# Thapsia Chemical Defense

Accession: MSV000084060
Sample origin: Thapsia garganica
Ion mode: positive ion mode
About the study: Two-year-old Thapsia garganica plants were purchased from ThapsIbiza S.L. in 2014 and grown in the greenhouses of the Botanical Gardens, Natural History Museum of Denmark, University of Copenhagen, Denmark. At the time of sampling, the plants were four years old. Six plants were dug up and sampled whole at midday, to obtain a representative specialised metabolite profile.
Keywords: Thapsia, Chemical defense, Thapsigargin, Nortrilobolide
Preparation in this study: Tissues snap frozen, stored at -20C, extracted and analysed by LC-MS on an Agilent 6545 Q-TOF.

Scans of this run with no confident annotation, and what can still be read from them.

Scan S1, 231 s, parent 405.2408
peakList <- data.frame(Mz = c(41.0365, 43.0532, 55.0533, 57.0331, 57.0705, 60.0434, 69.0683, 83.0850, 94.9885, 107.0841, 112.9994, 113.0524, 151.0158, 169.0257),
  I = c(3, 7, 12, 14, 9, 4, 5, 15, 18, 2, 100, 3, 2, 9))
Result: Fragments with one fitting formula: 83.0850 C6H11+, 57.0705 C4H9+, 57.0331 C3H5O+, 55.0533 C4H7+, 43.0532 C3H7+.

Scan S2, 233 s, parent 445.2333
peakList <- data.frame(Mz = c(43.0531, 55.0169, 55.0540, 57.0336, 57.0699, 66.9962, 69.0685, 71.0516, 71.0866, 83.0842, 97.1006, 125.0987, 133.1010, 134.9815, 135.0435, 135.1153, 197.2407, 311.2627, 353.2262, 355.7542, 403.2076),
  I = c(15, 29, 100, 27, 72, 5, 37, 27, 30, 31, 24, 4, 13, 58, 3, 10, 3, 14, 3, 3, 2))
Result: Likely formula C20H39O7P ([M+Na]+, ion C20H39NaO7P+). Likely class: Glycerophospholipids. A better scan would help confirm this. Estimated probability 0.91.
Assigned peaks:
  135.1153: C10H15+
  134.9815: CH5NaO4P+
  133.1010: C10H13+
  97.1006: C7H13+
  83.0842: C6H11+
  69.0685: C5H9+
  57.0699: C4H9+
  57.0336: C3H5O+
  55.0540: C4H7+
  55.0169: C3H3O+
  43.0531: C3H7+
Possible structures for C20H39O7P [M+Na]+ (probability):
  CCCCCCC=CCCCCCCCC(=O)OCC(O)COP(=O)(O)OC (in silico), p=0.19
  something else, p=0.81

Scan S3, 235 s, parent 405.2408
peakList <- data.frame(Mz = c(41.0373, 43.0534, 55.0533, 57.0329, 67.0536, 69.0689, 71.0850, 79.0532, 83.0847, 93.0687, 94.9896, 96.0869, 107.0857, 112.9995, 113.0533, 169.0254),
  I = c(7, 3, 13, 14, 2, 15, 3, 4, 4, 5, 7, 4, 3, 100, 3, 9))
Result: Fragments with one fitting formula: 69.0689 C5H9+, 57.0329 C3H5O+, 55.0533 C4H7+, 41.0373 C3H5+. Formula candidates: C20H38O6P+, score 0.15.

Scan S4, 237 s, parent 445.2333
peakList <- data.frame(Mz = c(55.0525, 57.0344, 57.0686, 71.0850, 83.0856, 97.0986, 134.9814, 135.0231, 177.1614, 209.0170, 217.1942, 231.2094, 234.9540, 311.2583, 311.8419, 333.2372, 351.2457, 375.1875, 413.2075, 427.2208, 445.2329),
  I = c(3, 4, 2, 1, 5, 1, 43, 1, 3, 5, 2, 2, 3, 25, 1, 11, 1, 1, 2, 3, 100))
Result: Likely formula C20H39O7P ([M+Na]+, ion C20H39NaO7P+). Likely class: Glycerophospholipids. Estimated probability 0.89.
Assigned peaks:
  445.2329: C20H39NaO7P+ precursor
  427.2208: C20H37NaO6P+ loss of H2O
  333.2372: C19H34NaO3+
  311.2583: C19H35O3+
  231.2094: C17H27+
  217.1942: C16H25+
  209.0170: C4H11NaO6P+
  134.9814: CH5NaO4P+
  83.0856: C6H11+
  57.0344: C3H5O+
Possible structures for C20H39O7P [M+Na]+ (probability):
  CCCCCCC=CCCCCCCCC(=O)OCC(O)COP(=O)(O)OC (in silico), p=0.17
  something else, p=0.83

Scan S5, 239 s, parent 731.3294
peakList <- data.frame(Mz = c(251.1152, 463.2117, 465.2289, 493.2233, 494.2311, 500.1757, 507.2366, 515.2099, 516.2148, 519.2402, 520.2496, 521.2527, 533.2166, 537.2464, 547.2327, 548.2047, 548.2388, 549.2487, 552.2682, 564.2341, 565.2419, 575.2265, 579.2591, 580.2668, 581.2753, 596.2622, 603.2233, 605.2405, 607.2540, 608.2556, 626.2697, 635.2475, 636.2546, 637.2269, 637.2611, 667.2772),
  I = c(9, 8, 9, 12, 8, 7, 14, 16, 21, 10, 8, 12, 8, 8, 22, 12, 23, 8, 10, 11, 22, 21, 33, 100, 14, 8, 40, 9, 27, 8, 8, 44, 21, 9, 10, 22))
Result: Likely formula C39H46N4O10 ([M+H]+, ion C39H47N4O10+). A better scan would help confirm this. Estimated probability 0.78.
Assigned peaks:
  667.2772: C37H39N4O8+ loss of C2H8O2
  635.2475: C36H35N4O7+ loss of C3H12O3
  607.2540: C34H39O10+
  575.2265: C33H35O9+
  552.2682: C30H38N3O7+
  548.2047: C29H30N3O8+
  547.2327: C32H35O8+
  533.2166: C31H33O8+
  516.2148: C29H30N3O6+
  515.2099: C25H31N4O8+
  494.2311: C32H32NO4+

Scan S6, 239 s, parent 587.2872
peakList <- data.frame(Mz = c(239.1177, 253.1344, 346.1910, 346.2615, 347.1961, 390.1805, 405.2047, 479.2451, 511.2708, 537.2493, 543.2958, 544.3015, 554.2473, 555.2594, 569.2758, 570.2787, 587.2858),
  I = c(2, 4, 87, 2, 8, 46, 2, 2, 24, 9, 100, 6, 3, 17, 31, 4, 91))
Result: Likely formula C33H38N4O6 ([M+H]+, ion C33H39N4O6+). Likely class: Tetrapyrroles and derivatives. Estimated probability 0.86.
Assigned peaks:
  587.2858: C33H39N4O6+ precursor
  569.2758: C33H37N4O5+ loss of H2O
  555.2594: C32H35N4O5+ loss of CH4O
  543.2958: C32H39N4O4+ loss of CO2
  537.2493: C32H33N4O4+ loss of CH6O2
  511.2708: C31H35N4O3+ loss of C2H4O3
  390.1805: C23H24N3O3+
  346.1910: C22H24N3O+
  253.1344: C16H17N2O+

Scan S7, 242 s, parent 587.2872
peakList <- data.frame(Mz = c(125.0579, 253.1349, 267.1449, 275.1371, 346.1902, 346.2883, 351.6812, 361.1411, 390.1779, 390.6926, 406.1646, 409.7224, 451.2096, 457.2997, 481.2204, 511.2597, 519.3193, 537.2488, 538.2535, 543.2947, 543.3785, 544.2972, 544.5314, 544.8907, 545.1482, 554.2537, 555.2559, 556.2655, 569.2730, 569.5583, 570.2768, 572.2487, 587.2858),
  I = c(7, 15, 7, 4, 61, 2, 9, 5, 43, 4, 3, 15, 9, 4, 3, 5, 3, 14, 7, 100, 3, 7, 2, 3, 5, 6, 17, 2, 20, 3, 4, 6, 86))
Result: Likely formula C33H38N4O6 ([M+H]+, ion C33H39N4O6+). Estimated probability 0.81.
Assigned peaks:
  587.2858: C33H39N4O6+ precursor
  569.2730: C33H37N4O5+ loss of H2O
  555.2559: C32H35N4O5+ loss of CH4O
  543.2947: C32H39N4O4+ loss of CO2
  537.2488: C32H33N4O4+ loss of CH6O2
  511.2597: C32H35N2O4+ loss of CH4N2O2
  346.1902: C22H24N3O+
  267.1449: C12H19N4O3+

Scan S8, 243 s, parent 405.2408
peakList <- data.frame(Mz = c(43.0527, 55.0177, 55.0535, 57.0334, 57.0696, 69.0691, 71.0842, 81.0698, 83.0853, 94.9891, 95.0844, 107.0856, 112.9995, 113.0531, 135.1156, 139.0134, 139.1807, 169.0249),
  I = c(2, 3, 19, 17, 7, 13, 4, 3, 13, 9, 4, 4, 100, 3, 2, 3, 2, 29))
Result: Fragments with one fitting formula: 83.0853 C6H11+, 69.0691 C5H9+, 57.0696 C4H9+, 57.0334 C3H5O+, 55.0535 C4H7+. Formula candidates: C20H38O6P+, score 0.16.

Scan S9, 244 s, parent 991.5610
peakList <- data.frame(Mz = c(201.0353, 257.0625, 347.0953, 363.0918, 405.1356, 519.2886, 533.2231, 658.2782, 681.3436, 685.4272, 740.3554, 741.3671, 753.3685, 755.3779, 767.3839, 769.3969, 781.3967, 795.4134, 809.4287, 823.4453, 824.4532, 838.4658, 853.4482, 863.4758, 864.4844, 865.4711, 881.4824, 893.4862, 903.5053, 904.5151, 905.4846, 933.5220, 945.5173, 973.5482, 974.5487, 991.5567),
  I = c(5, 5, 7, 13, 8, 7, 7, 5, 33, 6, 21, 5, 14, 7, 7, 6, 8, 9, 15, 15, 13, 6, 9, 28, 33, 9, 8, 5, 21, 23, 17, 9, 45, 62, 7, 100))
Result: Mass differences fit H2O to 973.5482, C2H6O to 945.5173.

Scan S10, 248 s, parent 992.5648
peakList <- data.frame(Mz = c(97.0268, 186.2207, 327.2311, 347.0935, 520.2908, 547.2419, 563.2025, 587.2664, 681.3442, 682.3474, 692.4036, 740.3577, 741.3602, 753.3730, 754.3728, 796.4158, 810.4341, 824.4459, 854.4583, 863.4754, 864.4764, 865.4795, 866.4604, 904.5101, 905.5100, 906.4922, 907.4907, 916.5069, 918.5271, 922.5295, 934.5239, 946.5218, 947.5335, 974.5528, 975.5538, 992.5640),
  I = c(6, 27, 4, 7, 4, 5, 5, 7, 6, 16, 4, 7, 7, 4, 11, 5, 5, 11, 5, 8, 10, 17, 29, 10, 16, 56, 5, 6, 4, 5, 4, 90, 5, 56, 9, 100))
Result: Mass differences fit H2O to 974.5528, C2H6O to 946.5218.

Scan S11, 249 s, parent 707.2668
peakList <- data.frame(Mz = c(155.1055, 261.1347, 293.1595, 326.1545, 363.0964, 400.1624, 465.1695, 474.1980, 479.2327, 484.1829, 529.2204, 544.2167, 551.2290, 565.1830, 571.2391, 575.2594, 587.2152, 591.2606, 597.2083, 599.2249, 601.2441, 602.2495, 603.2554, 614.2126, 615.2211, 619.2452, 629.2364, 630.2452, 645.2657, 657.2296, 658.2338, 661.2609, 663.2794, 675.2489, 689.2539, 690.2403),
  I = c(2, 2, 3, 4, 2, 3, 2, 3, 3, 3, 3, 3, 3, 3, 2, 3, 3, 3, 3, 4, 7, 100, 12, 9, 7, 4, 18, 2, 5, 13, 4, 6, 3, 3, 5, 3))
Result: Likely formula C37H40N4O9 ([M+Na]+, ion C37H40N4NaO9+). Likely class: Tetrapyrroles and derivatives. Another ion of the same compound would help confirm this. Estimated probability 0.80.
Assigned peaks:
  689.2539: C37H38N4NaO8+ loss of H2O
  661.2609: C36H38N4NaO7+ loss of CH2O2
  645.2657: C36H38N4NaO6+ loss of CH2O3
  619.2452: C37H35N2O7+ loss of H5N2NaO2

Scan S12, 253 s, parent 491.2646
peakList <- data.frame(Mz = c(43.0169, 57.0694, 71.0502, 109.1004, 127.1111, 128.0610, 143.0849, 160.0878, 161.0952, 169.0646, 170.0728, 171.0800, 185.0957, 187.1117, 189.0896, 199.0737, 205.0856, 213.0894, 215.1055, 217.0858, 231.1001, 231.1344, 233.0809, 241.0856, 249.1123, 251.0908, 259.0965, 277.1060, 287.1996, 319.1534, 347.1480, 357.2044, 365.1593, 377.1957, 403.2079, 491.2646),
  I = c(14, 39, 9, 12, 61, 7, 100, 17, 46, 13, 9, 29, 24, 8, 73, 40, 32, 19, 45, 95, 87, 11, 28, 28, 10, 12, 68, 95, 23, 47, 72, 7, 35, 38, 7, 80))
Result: Likely formula C27H38O8 ([M+H]+, ion C27H39O8+). A better scan would help confirm this. Estimated probability 0.76.
Assigned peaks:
  491.2646: C27H39O8+ precursor
  403.2079: C23H31O6+ loss of C4H8O2
  377.1957: C21H29O6+
  365.1593: C19H25O7+
  357.2044: C22H29O4+
  347.1480: C19H23O6+
  319.1534: C18H23O5+
  287.1996: C19H27O2+
  277.1060: C15H17O5+
  259.0965: C15H15O4+
  251.0908: C13H15O5+
  249.1123: C14H17O4+
  241.0856: C15H13O3+
  233.0809: C13H13O4+
  231.1001: C14H15O3+
  217.0858: C13H13O3+
  215.1055: C14H15O2+
  213.0894: C14H13O2+
  205.0856: C12H13O3+
  199.0737: C13H11O2+
  189.0896: C12H13O2+
  187.1117: C13H15O+
  185.0957: C13H13O+
  171.0800: C12H11O+
  169.0646: C12H9O+
  161.0952: C11H13O+
  160.0878: C11H12O+•
  143.0849: C11H11+
  127.1111: C8H15O+
  109.1004: C8H13+
  57.0694: C4H9+
  43.0169: C2H3O+

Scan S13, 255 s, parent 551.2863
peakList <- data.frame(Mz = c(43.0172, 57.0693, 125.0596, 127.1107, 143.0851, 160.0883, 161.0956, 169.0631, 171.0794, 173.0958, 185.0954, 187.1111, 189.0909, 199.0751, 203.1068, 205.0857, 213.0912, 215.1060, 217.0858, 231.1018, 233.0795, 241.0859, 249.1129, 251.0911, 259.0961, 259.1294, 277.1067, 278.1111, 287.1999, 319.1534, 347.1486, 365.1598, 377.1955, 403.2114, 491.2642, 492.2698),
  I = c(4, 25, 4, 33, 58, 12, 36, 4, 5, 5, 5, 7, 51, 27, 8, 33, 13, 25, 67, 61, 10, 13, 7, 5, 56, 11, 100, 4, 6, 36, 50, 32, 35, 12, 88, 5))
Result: Ion formula probably C29H43O10+. Estimated probability 0.78.
Assigned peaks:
  491.2642: C27H39O8+ loss of C2H4O2
  403.2114: C23H31O6+
  377.1955: C21H29O6+
  365.1598: C19H25O7+
  347.1486: C19H23O6+
  319.1534: C18H23O5+
  287.1999: C19H27O2+
  277.1067: C15H17O5+
  259.0961: C15H15O4+
  251.0911: C13H15O5+
  249.1129: C14H17O4+
  241.0859: C15H13O3+
  233.0795: C13H13O4+
  231.1018: C14H15O3+
  217.0858: C13H13O3+
  215.1060: C14H15O2+
  213.0912: C14H13O2+
  205.0857: C12H13O3+
  203.1068: C13H15O2+
  199.0751: C13H11O2+
  189.0909: C12H13O2+
  187.1111: C13H15O+
  185.0954: C13H13O+
  173.0958: C12H13O+
  171.0794: C12H11O+
  169.0631: C12H9O+
  161.0956: C11H13O+
  160.0883: C11H12O+•
  143.0851: C11H11+
  127.1107: C8H15O+
  57.0693: C4H9+
  43.0172: C2H3O+

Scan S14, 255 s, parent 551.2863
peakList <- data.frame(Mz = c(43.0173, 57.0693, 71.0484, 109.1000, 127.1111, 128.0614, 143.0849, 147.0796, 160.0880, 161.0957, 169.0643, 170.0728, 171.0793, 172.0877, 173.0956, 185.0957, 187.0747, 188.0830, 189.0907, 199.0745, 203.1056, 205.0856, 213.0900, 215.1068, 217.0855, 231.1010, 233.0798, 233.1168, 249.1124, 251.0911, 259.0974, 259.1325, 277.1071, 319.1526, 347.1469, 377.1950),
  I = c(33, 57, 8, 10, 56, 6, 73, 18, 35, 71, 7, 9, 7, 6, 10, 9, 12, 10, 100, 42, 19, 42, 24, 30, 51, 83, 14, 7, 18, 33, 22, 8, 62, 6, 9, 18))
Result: Likely formula C29H42O10 ([M+H]+, ion C29H43O10+). Estimated probability 0.81.
Assigned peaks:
  377.1950: C21H29O6+
  347.1469: C19H23O6+
  319.1526: C18H23O5+
  277.1071: C15H17O5+
  259.1325: C16H19O3+
  259.0974: C15H15O4+
  251.0911: C13H15O5+
  249.1124: C14H17O4+
  233.1168: C14H17O3+
  233.0798: C13H13O4+
  231.1010: C14H15O3+
  217.0855: C13H13O3+
  215.1068: C14H15O2+
  213.0900: C14H13O2+
  205.0856: C12H13O3+
  203.1056: C13H15O2+
  199.0745: C13H11O2+
  189.0907: C12H13O2+
  188.0830: C12H12O2+•
  187.0747: C12H11O2+
  185.0957: C13H13O+
  173.0956: C12H13O+
  171.0793: C12H11O+
  169.0643: C12H9O+
  161.0957: C11H13O+
  160.0880: C11H12O+•
  147.0796: C10H11O+
  143.0849: C11H11+
  127.1111: C8H15O+
  109.1000: C8H13+
  71.0484: C4H7O+
  57.0693: C4H9+
  43.0173: C2H3O+
Possible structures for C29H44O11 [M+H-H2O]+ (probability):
  CCCCCCCC(=O)OC1C(O)C(C)=C2C1C(C)(OC(C)=O)CC(OC(=O)CCC)C1(O)C2OC(=O)C1(C)O, p=0.11
  something else, p=0.89

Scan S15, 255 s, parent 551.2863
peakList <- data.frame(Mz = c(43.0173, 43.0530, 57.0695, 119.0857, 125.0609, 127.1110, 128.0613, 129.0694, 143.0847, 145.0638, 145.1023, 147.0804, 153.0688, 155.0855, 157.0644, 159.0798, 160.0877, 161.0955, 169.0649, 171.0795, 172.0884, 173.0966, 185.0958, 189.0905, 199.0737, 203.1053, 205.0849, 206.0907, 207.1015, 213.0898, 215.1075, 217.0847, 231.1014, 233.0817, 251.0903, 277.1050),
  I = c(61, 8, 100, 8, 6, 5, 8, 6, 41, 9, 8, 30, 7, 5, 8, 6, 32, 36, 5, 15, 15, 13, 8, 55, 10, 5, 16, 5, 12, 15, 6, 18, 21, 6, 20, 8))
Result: Ion formula probably C29H43O10+. Estimated probability 0.81.
Assigned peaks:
  277.1050: C15H17O5+
  251.0903: C13H15O5+
  233.0817: C13H13O4+
  231.1014: C14H15O3+
  217.0847: C13H13O3+
  215.1075: C14H15O2+
  213.0898: C14H13O2+
  207.1015: C12H15O3+
  205.0849: C12H13O3+
  203.1053: C13H15O2+
  199.0737: C13H11O2+
  189.0905: C12H13O2+
  185.0958: C13H13O+
  173.0966: C12H13O+
  172.0884: C12H12O+•
  171.0795: C12H11O+
  169.0649: C12H9O+
  161.0955: C11H13O+
  160.0877: C11H12O+•
  159.0798: C11H11O+
  157.0644: C11H9O+
  155.0855: C12H11+
  153.0688: C12H9+
  147.0804: C10H11O+
  145.0638: C10H9O+
  143.0847: C11H11+
  129.0694: C10H9+
  127.1110: C8H15O+
  119.0857: C9H11+
  57.0695: C4H9+
  43.0530: C3H7+
  43.0173: C2H3O+

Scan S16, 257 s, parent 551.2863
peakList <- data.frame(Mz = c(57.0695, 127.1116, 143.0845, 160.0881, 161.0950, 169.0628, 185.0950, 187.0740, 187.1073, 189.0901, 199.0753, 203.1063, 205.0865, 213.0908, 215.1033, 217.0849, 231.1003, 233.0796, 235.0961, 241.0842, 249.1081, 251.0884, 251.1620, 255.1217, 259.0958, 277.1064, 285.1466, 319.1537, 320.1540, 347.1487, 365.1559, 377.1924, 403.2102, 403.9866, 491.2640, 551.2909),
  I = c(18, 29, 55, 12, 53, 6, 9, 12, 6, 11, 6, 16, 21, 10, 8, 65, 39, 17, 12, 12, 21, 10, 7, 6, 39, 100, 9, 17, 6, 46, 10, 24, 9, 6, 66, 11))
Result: Ion formula probably C29H43O10+. Estimated probability 0.78.
Assigned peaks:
  491.2640: C27H39O8+ loss of C2H4O2
  403.2102: C23H31O6+
  377.1924: C21H29O6+
  365.1559: C19H25O7+
  347.1487: C19H23O6+
  319.1537: C18H23O5+
  285.1466: C18H21O3+
  277.1064: C15H17O5+
  259.0958: C15H15O4+
  255.1217: C13H19O5+
  251.1620: C15H23O3+
  241.0842: C15H13O3+
  235.0961: C13H15O4+
  233.0796: C13H13O4+
  231.1003: C14H15O3+
  217.0849: C13H13O3+
  213.0908: C14H13O2+
  205.0865: C12H13O3+
  203.1063: C13H15O2+
  199.0753: C13H11O2+
  189.0901: C12H13O2+
  187.0740: C12H11O2+
  185.0950: C13H13O+
  161.0950: C11H13O+
  160.0881: C11H12O+•
  143.0845: C11H11+
  127.1116: C8H15O+
  57.0695: C4H9+
